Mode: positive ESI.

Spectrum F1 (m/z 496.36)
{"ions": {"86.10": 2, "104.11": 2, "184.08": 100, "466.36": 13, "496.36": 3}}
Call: Best ion formula, uncertain: C28H50NO6+. The call may need more than this one scan. Retention time: 159 s.

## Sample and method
Species: Homo sapiens
Acquired on: ABI Sciex 6600 TripleTOF
Genotype: wild type
Strain: MCF-7
Material: breast cancer cells
Run details: chromatography: Reversed phase; ACQUITY UPLC BEH Amide (100 x 2.1mm,1.7um)
Title: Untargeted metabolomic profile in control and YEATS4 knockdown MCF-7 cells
